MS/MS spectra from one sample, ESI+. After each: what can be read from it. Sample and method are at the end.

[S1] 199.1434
55.055 (rel. int. 4)
72.081 (rel. int. 100) C4H10N+
74.096 (rel. int. 12) C4H12N+
88.969 (rel. int. 4)
97.008 (rel. int. 4)
100.076 (rel. int. 12) C5H10NO+ (C5H9NO lost)
106.992 (rel. int. 23)
125.002 (rel. int. 41)
126.128 (rel. int. 26) C8H16N+ (C2H3NO2 lost)
128.951 (rel. int. 15)
135.945 (rel. int. 5)
146.961 (rel. int. 8)
154.123 (rel. int. 28) C9H16NO+ (CH3NO lost)
158.003 (rel. int. 36)
158.962 (rel. int. 5)
171.149 (rel. int. 17) C9H19N2O+ (CO lost)
176.013 (rel. int. 15)
199.144 (rel. int. 78) C10H19N2O2+ precursor
-> Ion formula probably C10H19N2O2+. RT 3.0 min.
Candidates, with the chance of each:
3,6-Diisopropylpiperazine-2,5-dione, CC(C)C1NC(=O)C(C(C)C)NC1=O as [M+H]+ 0.35
Valylvaline, CC(C)C(N)C(=O)NC(C(=O)O)C(C)C as [M+H-H2O]+ 0.04
3-ethyl-3-methyl-6-propan-2-ylpiperazine-2,5-dione, CCC1(C)NC(=O)C(C(C)C)NC1=O as [M+H]+ 0.04
not listed 0.57

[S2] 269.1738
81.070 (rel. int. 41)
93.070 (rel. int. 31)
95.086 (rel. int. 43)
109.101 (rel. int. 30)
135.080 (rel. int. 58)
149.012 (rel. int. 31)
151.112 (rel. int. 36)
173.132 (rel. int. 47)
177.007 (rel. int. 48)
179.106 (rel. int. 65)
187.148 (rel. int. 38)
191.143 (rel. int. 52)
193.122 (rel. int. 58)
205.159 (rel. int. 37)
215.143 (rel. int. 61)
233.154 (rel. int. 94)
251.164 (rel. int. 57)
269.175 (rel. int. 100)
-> Losses from the precursor: H2O to 251.164, 2 H2O to 233.154, 3 H2O to 215.143, CH2O2 + H2O to 205.159. Fragments with one fitting formula: 151.112 C10H15O+, 135.080 C9H11O+, 109.101 C8H13+, 95.086 C7H11+, 93.070 C7H9+, 81.070 C6H9+. RT 3.2 min.

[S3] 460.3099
70.065 (rel. int. 3)
86.096 (rel. int. 6)
87.044 (rel. int. 5) C4H7O2+
89.060 (rel. int. 100) C4H9O2+
133.086 (rel. int. 73) C6H13O3+
177.112 (rel. int. 12) C8H17O4+
-> C20H46NO10+; most likely C20H42O10 as [M+NH4]+. No structure assigned. Class: Organooxygen compounds. RT 3.1 min.
Candidates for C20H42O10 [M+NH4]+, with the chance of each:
PEG-10EO, CCOCCOCCOCCOCCOCCOCCOCCOCCOCCO 0.30
OCCOCCOCCOCCOCCCCOCCOCCOCCOCCO 0.28
not listed 0.42

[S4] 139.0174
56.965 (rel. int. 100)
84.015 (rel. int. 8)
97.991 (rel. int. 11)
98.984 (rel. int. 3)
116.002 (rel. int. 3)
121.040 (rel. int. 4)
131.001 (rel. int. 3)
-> Reads as calcium adduct ion (CaC4H7N2O+). RT 3.1 min.

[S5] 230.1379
70.065 (rel. int. 7) C4H8N+
86.060 (rel. int. 5) C4H8NO+
115.087 (rel. int. 3)
116.071 (rel. int. 5) C5H10NO2+
138.091 (rel. int. 4) C8H12NO+ (C3H8O3 lost)
154.981 (rel. int. 3)
156.102 (rel. int. 100) C8H14NO2+ (C3H6O2 lost)
164.984 (rel. int. 11)
188.000 (rel. int. 5)
199.008 (rel. int. 4)
209.060 (rel. int. 13)
211.144 (rel. int. 6)
212.128 (rel. int. 4)
230.139 (rel. int. 19) C11H20NO4+ precursor
-> C11H20NO4+; most likely C11H19NO4 as [M+H]+. No structure assigned. A better scan would help confirm this. RT 3.1 min.

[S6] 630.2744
70.065 (rel. int. 14) C4H8N+
74.060 (rel. int. 100) C3H8NO+
85.040 (rel. int. 18) C3H5N2O+
86.096 (rel. int. 15) C5H12N+
120.081 (rel. int. 42) C8H10N+
129.066 (rel. int. 30) C5H9N2O2+
136.076 (rel. int. 43) C8H10NO+
146.060 (rel. int. 22) C9H8NO+
165.055 (rel. int. 21) C9H9O3+
175.108 (rel. int. 21) C7H15N2O3+
182.081 (rel. int. 59) C9H12NO3+
185.092 (rel. int. 14) C8H13N2O3+
203.081 (rel. int. 50) C11H11N2O2+
203.102 (rel. int. 16) C8H15N2O4+
221.128 (rel. int. 35) C12H17N2O2+
247.107 (rel. int. 76) C13H15N2O3+
283.128 (rel. int. 24) C13H19N2O5+
348.157 (rel. int. 15) C19H24O6+•
-> Ion formula probably C30H40N5O10+. RT 3.1 min.

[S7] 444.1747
70.065 (rel. int. 7) C4H8N+
72.081 (rel. int. 7) C4H10N+
84.081 (rel. int. 3)
86.096 (rel. int. 11) C5H12N+
120.081 (rel. int. 15) C8H10N+
136.076 (rel. int. 100) C8H10NO+
147.044 (rel. int. 4)
166.086 (rel. int. 17) C9H12NO2+
207.112 (rel. int. 11) C11H15N2O2+
233.092 (rel. int. 24) C12H13N2O3+
235.107 (rel. int. 8) C12H15N2O3+
246.075 (rel. int. 5) C13H12NO4+
251.102 (rel. int. 21) C12H15N2O4+
263.103 (rel. int. 3)
279.097 (rel. int. 7) C13H15N2O5+
281.112 (rel. int. 10) C13H17N2O5+
-> Likely Tyr-Asp-Phe, NC(Cc1ccc(O)cc1)C(=O)NC(CC(=O)O)C(=O)NC(Cc1ccccc1)C(=O)O or a close isomer (C22H25N3O7, [M+H]+). RT 3.1 min.
Candidates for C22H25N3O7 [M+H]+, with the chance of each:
Tyr-Asp-Phe, NC(Cc1ccc(O)cc1)C(=O)NC(CC(=O)O)C(=O)NC(Cc1ccccc1)C(=O)O 0.74
not listed 0.26

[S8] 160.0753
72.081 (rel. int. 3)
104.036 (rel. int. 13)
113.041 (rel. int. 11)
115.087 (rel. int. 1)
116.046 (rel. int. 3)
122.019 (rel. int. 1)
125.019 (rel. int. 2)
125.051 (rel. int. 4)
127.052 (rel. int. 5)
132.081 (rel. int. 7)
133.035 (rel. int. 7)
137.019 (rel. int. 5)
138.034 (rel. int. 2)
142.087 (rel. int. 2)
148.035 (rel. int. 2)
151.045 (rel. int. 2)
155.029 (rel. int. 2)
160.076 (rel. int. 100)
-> Ion formula probably C10H10NO+. A better scan would help confirm this. RT 3.0 min.

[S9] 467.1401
70.065 (rel. int. 52) C4H8N+
72.081 (rel. int. 6) C4H10N+
86.096 (rel. int. 10) C5H12N+
115.087 (rel. int. 5) C5H11N2O+
120.081 (rel. int. 7) C8H10N+
122.027 (rel. int. 5) C3H8NO2S+
185.092 (rel. int. 6) C8H13N2O3+
189.102 (rel. int. 16) C11H13N2O+
217.064 (rel. int. 12)
219.080 (rel. int. 100)
221.074 (rel. int. 10) C11H13N2OS+
250.044 (rel. int. 26)
251.051 (rel. int. 15)
275.052 (rel. int. 9)
292.078 (rel. int. 13)
314.149 (rel. int. 5) C17H20N3O3+
342.094 (rel. int. 6) C14H20N3O3S2+
439.146 (rel. int. 7) C19H27N4O4S2+ (CO lost)
-> C20H27N4O5S2+; most likely C20H26N4O5S2 as [M+H]+. No structure assigned. RT 3.1 min.
Candidates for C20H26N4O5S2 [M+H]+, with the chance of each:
NC1CSSCC(C(=O)O)NC(=O)C2CCCN2C(=O)C(Cc2ccccc2)NC1=O (in silico) 0.16
not listed 0.84

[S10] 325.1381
69.034 (rel. int. 7) C4H5O+
71.049 (rel. int. 5) C4H7O+
81.033 (rel. int. 14) C5H5O+
99.044 (rel. int. 9) C5H7O2+
117.055 (rel. int. 3)
175.087 (rel. int. 6) C10H11N2O+
191.081 (rel. int. 100) C10H11N2O2+ from *n1c(=O)c(=O)[nH]c2cc(C)c(C)cc21
289.117 (rel. int. 3)
307.128 (rel. int. 28) C15H19N2O5+ (H2O lost)
325.139 (rel. int. 6) C15H21N2O6+ precursor
-> Likely Quinoxalinedione + 2Methyl +, Cc1cc2[nH]c(=O)c(=O)n(CC(O)C(O)C(O)CO)c2cc1C (C15H20N2O6, [M+H]+). Class: Diazanaphthalenes. RT 3.1 min.
Candidates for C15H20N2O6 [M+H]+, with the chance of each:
Quinoxalinedione + 2Methyl +, Cc1cc2[nH]c(=O)c(=O)n(CC(O)C(O)C(O)CO)c2cc1C 0.84
not listed 0.16

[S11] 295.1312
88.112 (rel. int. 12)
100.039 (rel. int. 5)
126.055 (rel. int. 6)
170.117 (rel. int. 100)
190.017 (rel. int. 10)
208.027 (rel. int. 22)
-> Ion formula probably C19H19O3+. This spectrum alone may not be enough to confirm it. Some main peaks are unassigned, so the spectrum may be mixed. RT 3.1 min.

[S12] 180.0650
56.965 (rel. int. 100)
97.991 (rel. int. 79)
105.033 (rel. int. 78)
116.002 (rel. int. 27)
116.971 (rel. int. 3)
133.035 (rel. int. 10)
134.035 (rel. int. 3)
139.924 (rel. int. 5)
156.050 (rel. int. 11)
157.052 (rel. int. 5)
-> Ion formula C9H10NO3+; adduct and structure open. Some main peaks are unassigned, so the spectrum may be mixed. RT 3.1 min.

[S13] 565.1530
295.060 (rel. int. 37) C17H11O5+
307.060 (rel. int. 25) C18H11O5+
325.070 (rel. int. 59) C18H13O6+
337.070 (rel. int. 33) C19H13O6+
349.070 (rel. int. 61)
355.081 (rel. int. 14) C19H15O7+
361.070 (rel. int. 21)
379.081 (rel. int. 100)
391.080 (rel. int. 65)
397.091 (rel. int. 30) C21H17O8+
403.080 (rel. int. 20) C23H15O7+
409.091 (rel. int. 70)
415.079 (rel. int. 14)
421.092 (rel. int. 15) C23H17O8+
427.103 (rel. int. 22) C22H19O9+
433.091 (rel. int. 41) C24H17O8+
445.091 (rel. int. 15) C25H17O8+
451.101 (rel. int. 21) C24H19O9+
-> Ion formula C26H29O14+; adduct and structure open. Class: Flavonoids. RT 3.0 min.

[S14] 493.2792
70.065 (rel. int. 8) C4H8N+
86.096 (rel. int. 9) C5H12N+
98.096 (rel. int. 17) C6H12N+
100.076 (rel. int. 9) C5H10NO+
120.080 (rel. int. 8) C8H10N+
129.139 (rel. int. 10) C7H17N2+
155.118 (rel. int. 28) C8H15N2O+
212.176 (rel. int. 6) C11H22N3O+
214.191 (rel. int. 17) C11H24N3O+
229.202 (rel. int. 31) C11H25N4O+
251.070 (rel. int. 18) C16H11O3+
265.086 (rel. int. 61) C17H13O3+
322.144 (rel. int. 10) C20H20NO3+
419.196 (rel. int. 8) C25H27N2O4+ (C3H10N2 lost)
450.237 (rel. int. 12) C26H32N3O4+ (C2H5N lost)
464.254 (rel. int. 22) C27H34N3O4+ (CH3N lost)
476.255 (rel. int. 12) C28H34N3O4+ (NH3 lost)
493.280 (rel. int. 100) C28H37N4O4+ precursor
-> Tentatively O=C1C2c3cc(ccc3OC2c2ccc(O)cc2)C2CC(O)=NCCCN1CCCCNCCCN2 or a related isomer (C28H36N4O4, [M+H]+). Class: 2-arylbenzofuran flavonoids. RT 3.1 min.
Candidates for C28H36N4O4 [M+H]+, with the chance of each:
O=C1C2c3cc(ccc3OC2c2ccc(O)cc2)C2CC(O)=NCCCN1CCCCNCCCN2 0.35
O=C1CC2NCCCNCCCCN(CCCN1)C(=O)C=Cc1ccc(O)c(c1)Oc1ccc2cc1 0.12
O=C1CC2NCCCNCCCCN(CCCN1)C(=O)C1c3c(cccc32)OC1c1ccc(O)cc1 0.11
O=C1CC2NCCCCNCCCN(CCCN1)C(=O)C1c3cc2ccc3OC1c1ccc(O)cc1 0.06
not listed 0.36

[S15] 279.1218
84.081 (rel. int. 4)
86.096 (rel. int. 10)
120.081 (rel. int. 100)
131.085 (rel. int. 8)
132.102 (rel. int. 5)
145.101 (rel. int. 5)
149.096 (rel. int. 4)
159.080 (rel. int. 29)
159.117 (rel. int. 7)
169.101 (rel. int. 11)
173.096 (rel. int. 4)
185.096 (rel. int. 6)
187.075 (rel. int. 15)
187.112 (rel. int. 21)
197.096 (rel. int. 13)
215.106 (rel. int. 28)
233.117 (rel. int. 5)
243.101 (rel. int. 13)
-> Losses from the precursor: 2 H2O to 243.101, CH2O2 + H2O to 215.106. Fragments with one fitting formula: 169.101 C13H13+, 159.117 C12H15+, 131.085 C10H11+, 120.081 C8H10N+, 86.096 C5H12N+. Possible markers: 120.081 (phenylalanine immonium). RT 3.1 min.

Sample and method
Organism: Ursus thibetanus
Mass spectrometer: Q Exactive
Preparation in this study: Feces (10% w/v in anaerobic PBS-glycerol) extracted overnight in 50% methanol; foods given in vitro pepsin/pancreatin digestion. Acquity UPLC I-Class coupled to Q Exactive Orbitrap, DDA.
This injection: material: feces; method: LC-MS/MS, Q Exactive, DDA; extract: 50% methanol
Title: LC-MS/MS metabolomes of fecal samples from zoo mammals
